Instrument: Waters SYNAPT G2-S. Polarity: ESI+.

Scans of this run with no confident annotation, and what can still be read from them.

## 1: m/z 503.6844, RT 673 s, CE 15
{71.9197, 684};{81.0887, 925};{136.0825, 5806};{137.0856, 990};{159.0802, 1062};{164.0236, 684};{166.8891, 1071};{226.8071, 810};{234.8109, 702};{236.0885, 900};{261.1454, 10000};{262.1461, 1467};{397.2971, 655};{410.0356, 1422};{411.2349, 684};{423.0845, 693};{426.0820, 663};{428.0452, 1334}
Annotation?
Likely multiply charged ion. Another ion of the same compound would help confirm this.

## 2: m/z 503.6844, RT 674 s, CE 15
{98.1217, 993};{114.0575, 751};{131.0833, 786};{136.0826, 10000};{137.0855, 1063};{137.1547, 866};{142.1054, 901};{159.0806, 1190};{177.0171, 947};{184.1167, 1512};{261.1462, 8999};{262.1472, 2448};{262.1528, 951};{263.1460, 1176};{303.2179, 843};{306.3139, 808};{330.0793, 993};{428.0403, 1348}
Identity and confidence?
Likely multiply charged ion. Another ion of the same compound would help confirm this.

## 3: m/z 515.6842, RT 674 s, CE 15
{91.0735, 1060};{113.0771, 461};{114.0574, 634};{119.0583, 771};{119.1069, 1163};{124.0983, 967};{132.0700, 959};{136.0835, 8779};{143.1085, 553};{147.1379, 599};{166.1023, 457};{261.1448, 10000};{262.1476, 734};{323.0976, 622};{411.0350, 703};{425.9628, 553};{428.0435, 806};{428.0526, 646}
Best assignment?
Not annotated.

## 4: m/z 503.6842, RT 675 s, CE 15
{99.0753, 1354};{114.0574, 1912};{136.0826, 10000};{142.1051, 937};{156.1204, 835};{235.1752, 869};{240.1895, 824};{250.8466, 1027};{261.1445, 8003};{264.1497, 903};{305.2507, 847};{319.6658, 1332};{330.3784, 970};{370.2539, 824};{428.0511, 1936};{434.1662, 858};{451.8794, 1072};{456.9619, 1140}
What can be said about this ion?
Likely multiply charged ion. Another ion of the same compound would help confirm this.

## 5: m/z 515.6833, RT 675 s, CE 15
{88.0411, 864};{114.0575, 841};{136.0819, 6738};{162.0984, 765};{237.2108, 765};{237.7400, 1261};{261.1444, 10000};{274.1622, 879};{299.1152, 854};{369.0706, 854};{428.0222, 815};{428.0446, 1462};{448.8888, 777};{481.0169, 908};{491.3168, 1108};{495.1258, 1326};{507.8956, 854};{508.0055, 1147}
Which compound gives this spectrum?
Unknown.

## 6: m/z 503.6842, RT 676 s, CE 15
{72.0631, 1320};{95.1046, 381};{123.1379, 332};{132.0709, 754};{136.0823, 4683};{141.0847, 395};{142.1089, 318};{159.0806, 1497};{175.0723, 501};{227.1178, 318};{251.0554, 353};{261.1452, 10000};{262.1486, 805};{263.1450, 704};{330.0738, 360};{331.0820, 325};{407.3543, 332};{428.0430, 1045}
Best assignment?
Likely multiply charged ion. Another ion of the same compound would help confirm this.

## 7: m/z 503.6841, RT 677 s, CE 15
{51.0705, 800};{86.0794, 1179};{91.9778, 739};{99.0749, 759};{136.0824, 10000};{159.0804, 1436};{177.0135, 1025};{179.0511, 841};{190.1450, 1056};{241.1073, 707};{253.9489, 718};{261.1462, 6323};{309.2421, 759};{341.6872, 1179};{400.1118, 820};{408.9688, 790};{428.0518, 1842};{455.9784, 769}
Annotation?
Likely multiply charged ion. Another ion of the same compound would help confirm this.

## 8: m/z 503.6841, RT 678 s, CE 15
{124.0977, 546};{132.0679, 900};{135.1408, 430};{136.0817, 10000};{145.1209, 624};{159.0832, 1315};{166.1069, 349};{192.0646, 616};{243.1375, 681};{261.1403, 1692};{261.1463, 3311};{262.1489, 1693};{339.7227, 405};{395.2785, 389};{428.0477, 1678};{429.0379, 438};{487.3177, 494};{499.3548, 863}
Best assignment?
Likely multiply charged ion. Another ion of the same compound would help confirm this.

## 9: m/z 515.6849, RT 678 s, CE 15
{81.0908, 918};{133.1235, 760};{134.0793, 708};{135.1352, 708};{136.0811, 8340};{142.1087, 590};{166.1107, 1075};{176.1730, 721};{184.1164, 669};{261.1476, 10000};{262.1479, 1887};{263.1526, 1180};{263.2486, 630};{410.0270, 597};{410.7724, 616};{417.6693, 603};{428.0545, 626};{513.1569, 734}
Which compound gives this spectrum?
Unknown.

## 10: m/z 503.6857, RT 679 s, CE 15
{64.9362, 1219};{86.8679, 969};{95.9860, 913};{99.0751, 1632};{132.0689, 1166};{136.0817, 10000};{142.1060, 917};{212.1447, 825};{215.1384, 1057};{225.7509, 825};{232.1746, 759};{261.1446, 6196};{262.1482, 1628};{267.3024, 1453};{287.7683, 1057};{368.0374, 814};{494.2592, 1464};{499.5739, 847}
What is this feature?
Likely multiply charged ion. Another ion of the same compound would help confirm this.

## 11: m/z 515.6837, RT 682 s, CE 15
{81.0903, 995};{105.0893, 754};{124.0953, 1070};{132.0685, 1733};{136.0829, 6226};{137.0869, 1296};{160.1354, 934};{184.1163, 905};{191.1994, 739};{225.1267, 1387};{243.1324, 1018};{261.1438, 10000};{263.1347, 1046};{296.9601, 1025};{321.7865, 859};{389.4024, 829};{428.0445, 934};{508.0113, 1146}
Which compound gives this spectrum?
Unknown.

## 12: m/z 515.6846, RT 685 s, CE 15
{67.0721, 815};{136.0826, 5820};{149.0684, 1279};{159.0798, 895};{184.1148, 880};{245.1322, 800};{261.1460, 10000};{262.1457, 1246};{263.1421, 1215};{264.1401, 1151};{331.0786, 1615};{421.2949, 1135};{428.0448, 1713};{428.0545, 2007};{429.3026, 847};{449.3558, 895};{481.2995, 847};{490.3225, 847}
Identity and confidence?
Unknown.

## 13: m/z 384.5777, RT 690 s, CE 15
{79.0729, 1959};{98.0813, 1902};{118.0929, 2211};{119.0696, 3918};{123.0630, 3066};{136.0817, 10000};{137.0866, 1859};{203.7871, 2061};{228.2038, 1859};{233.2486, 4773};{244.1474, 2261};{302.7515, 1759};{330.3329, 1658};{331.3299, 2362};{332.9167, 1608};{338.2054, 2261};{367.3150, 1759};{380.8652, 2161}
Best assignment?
Unknown.

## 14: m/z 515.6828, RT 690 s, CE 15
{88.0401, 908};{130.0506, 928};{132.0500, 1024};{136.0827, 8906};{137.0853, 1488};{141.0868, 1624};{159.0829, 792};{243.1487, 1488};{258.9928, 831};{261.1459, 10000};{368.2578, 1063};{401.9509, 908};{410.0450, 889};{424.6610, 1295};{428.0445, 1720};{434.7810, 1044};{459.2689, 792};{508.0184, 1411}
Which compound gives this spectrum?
No annotation.

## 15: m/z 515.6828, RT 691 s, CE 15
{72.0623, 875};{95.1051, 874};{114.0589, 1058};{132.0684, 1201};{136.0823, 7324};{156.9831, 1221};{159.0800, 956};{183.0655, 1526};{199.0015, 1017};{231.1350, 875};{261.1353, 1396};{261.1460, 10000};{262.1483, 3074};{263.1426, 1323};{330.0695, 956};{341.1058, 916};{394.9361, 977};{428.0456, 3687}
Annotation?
Unknown.

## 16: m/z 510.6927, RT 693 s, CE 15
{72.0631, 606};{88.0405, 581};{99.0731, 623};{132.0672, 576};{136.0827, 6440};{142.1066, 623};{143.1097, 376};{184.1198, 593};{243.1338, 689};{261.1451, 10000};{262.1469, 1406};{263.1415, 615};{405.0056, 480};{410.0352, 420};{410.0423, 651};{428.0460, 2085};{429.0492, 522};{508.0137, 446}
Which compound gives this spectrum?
Likely multiply charged ion. Another ion of the same compound would help confirm this.

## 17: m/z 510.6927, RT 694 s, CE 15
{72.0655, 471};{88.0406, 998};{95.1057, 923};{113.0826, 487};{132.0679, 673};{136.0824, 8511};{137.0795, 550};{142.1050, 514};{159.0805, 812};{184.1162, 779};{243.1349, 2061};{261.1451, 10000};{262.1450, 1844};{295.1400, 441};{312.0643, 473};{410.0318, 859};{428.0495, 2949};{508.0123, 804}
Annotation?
Likely multiply charged ion. Another ion of the same compound would help confirm this.

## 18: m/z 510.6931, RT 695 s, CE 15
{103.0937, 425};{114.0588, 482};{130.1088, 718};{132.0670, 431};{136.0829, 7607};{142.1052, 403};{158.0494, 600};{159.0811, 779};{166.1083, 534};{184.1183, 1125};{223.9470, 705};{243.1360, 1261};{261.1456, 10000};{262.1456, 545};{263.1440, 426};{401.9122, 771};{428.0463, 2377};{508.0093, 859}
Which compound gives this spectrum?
Likely multiply charged ion. Another ion of the same compound would help confirm this.

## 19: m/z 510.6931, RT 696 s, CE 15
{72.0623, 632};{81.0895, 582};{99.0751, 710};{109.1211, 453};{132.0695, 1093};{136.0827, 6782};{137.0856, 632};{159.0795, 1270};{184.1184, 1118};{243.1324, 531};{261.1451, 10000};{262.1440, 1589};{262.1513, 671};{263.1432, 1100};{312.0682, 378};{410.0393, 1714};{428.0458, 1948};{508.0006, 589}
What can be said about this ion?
Likely multiply charged ion. Another ion of the same compound would help confirm this.

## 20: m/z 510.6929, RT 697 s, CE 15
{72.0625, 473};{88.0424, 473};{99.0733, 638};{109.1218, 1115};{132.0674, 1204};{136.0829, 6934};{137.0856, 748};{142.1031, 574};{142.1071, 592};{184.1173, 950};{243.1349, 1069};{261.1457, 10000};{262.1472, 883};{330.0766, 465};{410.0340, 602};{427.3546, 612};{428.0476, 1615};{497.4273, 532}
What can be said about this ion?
Likely multiply charged ion. Another ion of the same compound would help confirm this.

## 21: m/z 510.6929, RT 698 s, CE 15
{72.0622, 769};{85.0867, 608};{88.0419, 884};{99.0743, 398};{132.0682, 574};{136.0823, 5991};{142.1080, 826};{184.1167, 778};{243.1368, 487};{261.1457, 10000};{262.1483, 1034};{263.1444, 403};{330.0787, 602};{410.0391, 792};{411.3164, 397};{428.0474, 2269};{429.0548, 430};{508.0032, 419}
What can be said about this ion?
Likely multiply charged ion. Another ion of the same compound would help confirm this.

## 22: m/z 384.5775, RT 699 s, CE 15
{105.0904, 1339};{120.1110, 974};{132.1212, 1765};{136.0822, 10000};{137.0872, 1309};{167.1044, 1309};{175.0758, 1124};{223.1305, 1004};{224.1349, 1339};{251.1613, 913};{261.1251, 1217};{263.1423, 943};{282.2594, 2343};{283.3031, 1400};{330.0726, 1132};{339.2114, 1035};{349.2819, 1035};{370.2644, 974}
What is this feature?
No confident match or formula.

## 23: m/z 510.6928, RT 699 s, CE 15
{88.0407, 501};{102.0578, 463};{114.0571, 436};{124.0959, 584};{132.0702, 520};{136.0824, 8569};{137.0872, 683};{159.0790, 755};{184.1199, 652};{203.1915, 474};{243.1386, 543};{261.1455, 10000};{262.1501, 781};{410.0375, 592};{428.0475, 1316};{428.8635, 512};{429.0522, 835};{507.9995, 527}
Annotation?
Likely multiply charged ion. Another ion of the same compound would help confirm this.

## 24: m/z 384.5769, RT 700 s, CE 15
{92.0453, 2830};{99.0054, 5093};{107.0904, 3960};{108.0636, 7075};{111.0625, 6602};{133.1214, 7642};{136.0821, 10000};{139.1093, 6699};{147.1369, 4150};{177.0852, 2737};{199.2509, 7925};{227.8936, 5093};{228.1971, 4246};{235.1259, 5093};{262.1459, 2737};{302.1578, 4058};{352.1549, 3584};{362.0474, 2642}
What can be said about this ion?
Not annotated.

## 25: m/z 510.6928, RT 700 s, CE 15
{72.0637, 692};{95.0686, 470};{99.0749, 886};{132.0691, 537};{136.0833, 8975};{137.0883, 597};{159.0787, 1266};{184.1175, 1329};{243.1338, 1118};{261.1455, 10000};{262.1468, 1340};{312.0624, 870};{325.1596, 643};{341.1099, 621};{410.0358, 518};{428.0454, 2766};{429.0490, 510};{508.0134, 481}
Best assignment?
Likely multiply charged ion. Another ion of the same compound would help confirm this.
